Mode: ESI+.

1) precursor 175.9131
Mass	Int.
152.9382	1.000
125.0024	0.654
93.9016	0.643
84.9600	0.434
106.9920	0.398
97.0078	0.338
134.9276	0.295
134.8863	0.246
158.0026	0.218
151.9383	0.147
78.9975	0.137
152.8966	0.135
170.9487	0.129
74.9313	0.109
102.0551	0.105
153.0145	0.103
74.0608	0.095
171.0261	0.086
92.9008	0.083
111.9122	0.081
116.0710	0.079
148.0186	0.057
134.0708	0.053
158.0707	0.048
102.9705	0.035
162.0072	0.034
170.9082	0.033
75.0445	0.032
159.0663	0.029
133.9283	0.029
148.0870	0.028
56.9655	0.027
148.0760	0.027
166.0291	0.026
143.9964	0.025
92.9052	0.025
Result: No confident formula. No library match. Retention time: 0.3 min.

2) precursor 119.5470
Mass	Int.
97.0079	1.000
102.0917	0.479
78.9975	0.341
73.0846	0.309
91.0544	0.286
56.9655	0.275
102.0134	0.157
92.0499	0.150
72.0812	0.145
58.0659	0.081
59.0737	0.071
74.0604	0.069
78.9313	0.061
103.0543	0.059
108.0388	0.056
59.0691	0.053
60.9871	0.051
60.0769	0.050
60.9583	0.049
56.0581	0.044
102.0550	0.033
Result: No confident formula. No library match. Retention time: 0.5 min.

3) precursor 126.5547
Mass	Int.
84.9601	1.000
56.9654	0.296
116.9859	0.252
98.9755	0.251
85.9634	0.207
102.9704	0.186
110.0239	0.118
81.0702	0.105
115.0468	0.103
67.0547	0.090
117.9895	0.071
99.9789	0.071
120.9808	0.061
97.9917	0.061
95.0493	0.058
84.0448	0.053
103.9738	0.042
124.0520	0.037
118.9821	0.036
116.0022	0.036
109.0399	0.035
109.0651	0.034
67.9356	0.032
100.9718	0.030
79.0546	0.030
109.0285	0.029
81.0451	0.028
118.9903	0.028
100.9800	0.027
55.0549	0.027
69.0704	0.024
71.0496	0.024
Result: No confident formula. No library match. Retention time: 0.6 min.

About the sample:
Instrument: Q Exactive Plus
Extract: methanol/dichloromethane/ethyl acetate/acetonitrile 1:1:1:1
State: CA
Setting: city: Ladera Ranch
Method: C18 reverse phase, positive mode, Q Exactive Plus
Material: backyard soil
Data set: Universtiy of Oklahoma USA soils 2019
